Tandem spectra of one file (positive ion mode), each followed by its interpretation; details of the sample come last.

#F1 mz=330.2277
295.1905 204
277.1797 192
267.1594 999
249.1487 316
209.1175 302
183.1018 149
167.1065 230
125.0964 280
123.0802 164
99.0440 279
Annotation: Fragments: 295.1905 C17H27O4+, 267.1594 C15H23O4+, 249.1487 C15H21O3+, 167.1065 C10H15O2+, 125.0964 C8H13O+, 99.0440 C5H7O2+. Likely formula C17H28O5 ([M+NH4]+, ion C17H32NO5+). RT = 181 s

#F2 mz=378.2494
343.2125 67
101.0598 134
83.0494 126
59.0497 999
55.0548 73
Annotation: Fragment formulas: 101.0598 C5H9O2+, 59.0497 C3H7O+. Likely formula C18H32O7 ([M+NH4]+, ion C18H36NO7+). RT = 202 s

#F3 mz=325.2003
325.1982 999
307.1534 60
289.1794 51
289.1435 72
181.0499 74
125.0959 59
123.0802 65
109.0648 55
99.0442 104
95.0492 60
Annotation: Neutral losses: 2 H2O to 289.1794. Small ions: 125.0959 C8H13O+, 123.0802 C8H11O+, 109.0648 C7H9O+, 99.0442 C5H7O2+, 95.0492 C6H7O+. RT = 181 s

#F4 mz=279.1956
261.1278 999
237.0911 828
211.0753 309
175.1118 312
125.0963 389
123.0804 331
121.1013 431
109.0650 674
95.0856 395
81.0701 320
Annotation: Fragment formulas: 125.0963 C8H13O+, 123.0804 C8H11O+, 121.1013 C9H13+, 109.0650 C7H9O+, 95.0856 C7H11+, 81.0701 C6H9+. Composition C17H27O3+; not identified further. RT = 186 s

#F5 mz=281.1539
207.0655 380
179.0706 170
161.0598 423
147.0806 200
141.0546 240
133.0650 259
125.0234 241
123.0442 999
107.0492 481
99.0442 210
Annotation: Fragment formulas: 123.0442 C7H7O2+, 107.0492 C7H7O+. Tentative composition C19H21O2+. RT = 182 s

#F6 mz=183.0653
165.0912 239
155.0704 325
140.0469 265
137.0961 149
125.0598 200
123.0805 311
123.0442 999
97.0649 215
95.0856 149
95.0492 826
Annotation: Main product ions: 155.0704 C8H11O3+, 123.0442 C7H7O2+, 97.0649 C6H9O+, 95.0492 C6H7O+. [M+H]+ of C9H10O4, probably Syringaldehyde, COc1cc(C=O)cc(OC)c1O. RT = 180 s.
Possible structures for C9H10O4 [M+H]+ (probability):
  Syringaldehyde, COc1cc(C=O)cc(OC)c1O 0.73
  something else 0.27

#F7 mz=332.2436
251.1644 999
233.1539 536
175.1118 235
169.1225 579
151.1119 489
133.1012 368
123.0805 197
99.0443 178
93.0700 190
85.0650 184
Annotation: Fragments: 251.1644 C15H23O3+, 233.1539 C15H21O2+, 175.1118 C12H15O+, 169.1225 C10H17O2+, 151.1119 C10H15O+, 133.1012 C10H13+. Likely formula C17H30O5 ([M+NH4]+, ion C17H34NO5+). RT = 214 s

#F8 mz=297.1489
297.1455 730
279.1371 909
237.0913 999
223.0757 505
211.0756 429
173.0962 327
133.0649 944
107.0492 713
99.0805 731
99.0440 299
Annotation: Small ions: 107.0492 C7H7O+, 99.0805 C6H11O+, 99.0440 C5H7O2+. RT = 183 s

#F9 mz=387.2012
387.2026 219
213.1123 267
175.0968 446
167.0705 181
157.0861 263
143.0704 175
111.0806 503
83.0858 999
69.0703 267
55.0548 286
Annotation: Fragments: 175.0968 C8H15O4+, 111.0806 C7H11O+, 83.0858 C6H11+. Tentative composition C19H31O8+. RT = 215 s

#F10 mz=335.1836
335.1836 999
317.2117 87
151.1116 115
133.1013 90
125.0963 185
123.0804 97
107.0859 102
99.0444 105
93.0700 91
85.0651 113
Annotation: Likely formula C17H28O5 ([M+Na]+, ion C17H28NaO5+). A better scan would help confirm this. RT = 213 s

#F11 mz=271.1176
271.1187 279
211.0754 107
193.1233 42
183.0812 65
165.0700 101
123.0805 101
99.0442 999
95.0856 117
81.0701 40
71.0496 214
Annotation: Tentative composition C13H19O6+. This ion alone may not settle the call. RT = 186 s

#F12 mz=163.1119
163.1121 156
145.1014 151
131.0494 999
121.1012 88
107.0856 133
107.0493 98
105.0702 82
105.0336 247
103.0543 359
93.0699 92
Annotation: Main product ions: 145.1014 C11H13+, 107.0856 C8H11+, 107.0493 C7H7O+, 105.0336 C7H5O+, 103.0543 C8H7+, 93.0699 C7H9+. Composition C11H15O+; not identified further. RT = 212 s

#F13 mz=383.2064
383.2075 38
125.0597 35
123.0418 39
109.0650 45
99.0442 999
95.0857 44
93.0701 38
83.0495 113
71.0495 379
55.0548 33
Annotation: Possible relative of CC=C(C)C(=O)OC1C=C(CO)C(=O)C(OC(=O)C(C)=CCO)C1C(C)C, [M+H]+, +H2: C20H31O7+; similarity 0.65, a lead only. Tentative formulas, best first: C20H31O7+ (score 0.79, explains 92%). If C20H31O7+: assigned ions: 99.0442 C5H7O2+, 71.0495 C4H7O+. RT = 215 s

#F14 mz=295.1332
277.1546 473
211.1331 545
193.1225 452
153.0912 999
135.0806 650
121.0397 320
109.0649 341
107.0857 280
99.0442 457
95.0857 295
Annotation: Tentative composition C19H19O3+. The call may need more than this one scan. RT = 187 s

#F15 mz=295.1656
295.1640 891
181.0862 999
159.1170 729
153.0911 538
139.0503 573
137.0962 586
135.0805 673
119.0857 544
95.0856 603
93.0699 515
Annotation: Tentative composition C15H23N2O4+. RT = 178 s

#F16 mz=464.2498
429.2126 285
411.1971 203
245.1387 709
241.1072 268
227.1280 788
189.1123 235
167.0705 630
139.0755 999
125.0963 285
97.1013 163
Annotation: Assigned ions: 227.1280 C12H19O4+, 139.0755 C8H11O2+. Tentative composition C21H38NO10+. RT = 213 s

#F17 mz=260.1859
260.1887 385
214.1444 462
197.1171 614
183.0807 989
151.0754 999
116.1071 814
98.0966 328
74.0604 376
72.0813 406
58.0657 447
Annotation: Main product ions: 214.1444 C11H20NO3+, 197.1171 C11H17O3+, 116.1071 C6H14NO+, 58.0657 C3H8N+. Tentative composition C13H26NO4+. RT = 200 s

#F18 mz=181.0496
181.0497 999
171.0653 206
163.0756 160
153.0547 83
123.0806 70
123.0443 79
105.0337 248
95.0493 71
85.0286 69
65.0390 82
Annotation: Main product ions: 153.0547 C8H9O3+, 105.0337 C7H5O+, 65.0390 C5H5+. [M+H-H2O]+ of C9H10O5; best candidate, uncertain: Syringic acid, COc1cc(C(=O)O)cc(OC)c1O. RT = 196 s.
Possible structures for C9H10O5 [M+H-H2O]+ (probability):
  Syringic acid, COc1cc(C(=O)O)cc(OC)c1O 0.53
  3-Hydroxy-4,5-dimethoxybenzoic acid, COc1cc(C(=O)O)cc(O)c1OC 0.03
  something else 0.44

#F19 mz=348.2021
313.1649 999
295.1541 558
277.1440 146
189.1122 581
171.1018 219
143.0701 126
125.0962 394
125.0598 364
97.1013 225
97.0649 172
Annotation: Fragment formulas: 313.1649 C16H25O6+, 189.1122 C9H17O4+. Tentative composition C16H30NO7+. RT = 205 s

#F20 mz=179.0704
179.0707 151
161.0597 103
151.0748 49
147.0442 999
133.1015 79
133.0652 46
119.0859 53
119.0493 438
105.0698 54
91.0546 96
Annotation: Fragment formulas: 147.0442 C9H7O2+, 119.0493 C8H7O+. Tentatively Methyl 4-hydroxycinnamate, COC(=O)C=Cc1ccc(O)cc1 or a related isomer (C10H10O3, [M+H]+). RT = 198 s.
Possible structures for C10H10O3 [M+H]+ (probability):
  Methyl 4-hydroxycinnamate, COC(=O)C=Cc1ccc(O)cc1 0.39
  Coniferyl aldehyde, COc1cc(C=CC=O)ccc1O 0.07
  something else 0.54

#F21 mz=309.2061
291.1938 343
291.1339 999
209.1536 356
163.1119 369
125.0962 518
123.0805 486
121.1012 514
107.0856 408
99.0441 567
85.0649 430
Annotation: Fragments: 125.0962 C8H13O+, 99.0441 C5H7O2+. Composition C18H29O4+; not identified further. RT = 186 s

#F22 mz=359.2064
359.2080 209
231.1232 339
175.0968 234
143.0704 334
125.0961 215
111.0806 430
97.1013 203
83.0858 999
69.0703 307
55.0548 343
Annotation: Main product ions: 231.1232 C11H19O5+, 143.0704 C7H11O3+, 111.0806 C7H11O+, 83.0858 C6H11+, 69.0703 C5H9+, 55.0548 C4H7+. Tentative composition C18H31O7+. RT = 206 s.
Possible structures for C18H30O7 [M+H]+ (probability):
  9-[(8-carboxyoctanoyl)oxy]-9-oxononanoic acid, O=C(O)CCCCCCCC(=O)OC(=O)CCCCCCCC(=O)O 0.16
  something else 0.84

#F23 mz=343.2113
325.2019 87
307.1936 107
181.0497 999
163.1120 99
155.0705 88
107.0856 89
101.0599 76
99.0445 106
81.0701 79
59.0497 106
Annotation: Fragment formulas: 181.0497 C9H9O4+, 163.1120 C11H15O+, 99.0445 C5H7O2+, 59.0497 C3H7O+. Likely formula C18H30O6 ([M+H]+, ion C18H31O6+). RT = 194 s

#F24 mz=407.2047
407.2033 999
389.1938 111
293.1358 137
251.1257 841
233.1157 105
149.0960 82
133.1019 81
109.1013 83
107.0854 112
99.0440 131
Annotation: Fragment formulas: 293.1358 C14H22NaO5+, 251.1257 C12H20NaO4+. Tentative composition C20H32NaO7+. RT = 207 s

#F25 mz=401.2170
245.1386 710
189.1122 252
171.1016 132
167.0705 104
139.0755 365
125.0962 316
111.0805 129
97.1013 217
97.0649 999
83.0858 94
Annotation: Tentative formulas, best first: C20H33O8+ (score 0.88, explains 94%). The first would be C20H32O8 as [M+H]+. If C20H33O8+: fragment formulas: 245.1386 C12H21O5+, 189.1122 C9H17O4+, 139.0755 C8H11O2+, 125.0962 C8H13O+, 97.1013 C7H13+, 97.0649 C6H9O+. RT = 204 s

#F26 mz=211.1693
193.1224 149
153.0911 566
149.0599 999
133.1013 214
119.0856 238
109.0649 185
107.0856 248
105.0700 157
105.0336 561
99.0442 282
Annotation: Fragment formulas: 153.0911 C9H13O2+, 99.0442 C5H7O2+. Likely formula C13H22O2 ([M+H]+, ion C13H23O2+). RT = 189 s

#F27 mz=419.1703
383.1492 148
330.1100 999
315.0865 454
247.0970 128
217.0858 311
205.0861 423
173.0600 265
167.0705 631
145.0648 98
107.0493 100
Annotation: Fragments: 383.1492 C22H23O6+, 315.0865 C17H15O6+, 217.0858 C13H13O3+, 205.0861 C12H13O3+, 173.0600 C11H9O2+, 167.0705 C9H11O3+. [M+H]+ of C22H26O8; best candidate, uncertain: syringaresinol, COc1cc(C2OCC3C(c4cc(OC)c(O)c(OC)c4)OCC23)cc(OC)c1O. RT = 206 s.
Possible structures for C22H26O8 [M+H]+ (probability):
  syringaresinol, COc1cc(C2OCC3C(c4cc(OC)c(O)c(OC)c4)OCC23)cc(OC)c1O 0.56
  something else 0.44

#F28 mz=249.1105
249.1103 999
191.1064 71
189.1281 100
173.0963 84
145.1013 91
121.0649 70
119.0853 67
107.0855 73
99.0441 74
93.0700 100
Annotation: Likely formula C12H18O4 ([M+Na]+, ion C12H18NaO4+). A better scan would help confirm this. RT = 211 s

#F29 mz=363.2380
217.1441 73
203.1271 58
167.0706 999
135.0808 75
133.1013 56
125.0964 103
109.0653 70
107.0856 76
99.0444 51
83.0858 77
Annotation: Assigned ions: 217.1441 C11H21O4+, 167.0706 C9H11O3+, 135.0808 C9H11O+, 125.0964 C8H13O+, 107.0856 C8H11+, 83.0858 C6H11+. Likely formula C18H34O7 ([M+H]+, ion C18H35O7+). RT = 210 s

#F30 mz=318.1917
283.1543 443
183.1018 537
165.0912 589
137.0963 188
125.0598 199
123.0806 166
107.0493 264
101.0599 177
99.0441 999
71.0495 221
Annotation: Fragments: 283.1543 C15H23O5+, 183.1018 C10H15O3+, 165.0912 C10H13O2+, 99.0441 C5H7O2+. Likely formula C15H24O6 ([M+NH4]+, ion C15H28NO6+). RT = 180 s

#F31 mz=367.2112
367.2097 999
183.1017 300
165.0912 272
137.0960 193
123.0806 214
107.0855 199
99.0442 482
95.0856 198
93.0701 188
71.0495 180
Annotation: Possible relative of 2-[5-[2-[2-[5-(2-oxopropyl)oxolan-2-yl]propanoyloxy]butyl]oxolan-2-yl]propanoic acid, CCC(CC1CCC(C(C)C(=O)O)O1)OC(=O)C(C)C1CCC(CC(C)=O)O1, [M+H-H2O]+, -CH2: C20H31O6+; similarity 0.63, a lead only. Tentative formulas, best first: C20H31O6+ (score 0.88, explains 96%); C15H32ClN4O4+ (score 0.11, explains 100%). If C20H31O6+: fragment formulas: 183.1017 C10H15O3+, 165.0912 C10H13O2+, 99.0442 C5H7O2+. RT = 215 s

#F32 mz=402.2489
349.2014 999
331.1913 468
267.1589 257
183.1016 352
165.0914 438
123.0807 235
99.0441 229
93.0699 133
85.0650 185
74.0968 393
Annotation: Tentative composition C20H36NO7+. A better scan would help confirm this. RT = 209 s

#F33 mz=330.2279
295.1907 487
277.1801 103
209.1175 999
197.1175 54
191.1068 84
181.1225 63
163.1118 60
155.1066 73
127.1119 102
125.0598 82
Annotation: Peaks explained: 295.1907 C17H27O4+, 277.1801 C17H25O3+. Likely formula C17H28O5 ([M+NH4]+, ion C17H32NO5+). Much of the strong signal is not assigned to this ion. RT = 212 s

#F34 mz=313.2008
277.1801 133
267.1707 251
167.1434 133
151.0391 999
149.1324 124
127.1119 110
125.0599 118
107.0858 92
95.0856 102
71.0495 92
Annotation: Peaks explained: 277.1801 C17H25O3+, 167.1434 C11H19O+, 151.0391 C8H7O3+, 149.1324 C11H17+. Likely formula C17H28O5 ([M+H]+, ion C17H29O5+). RT = 191 s

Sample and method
Species: Homo sapiens
Instrument: Q Exactive
Material: skin swab
Title: Pharm vs Control Skin study
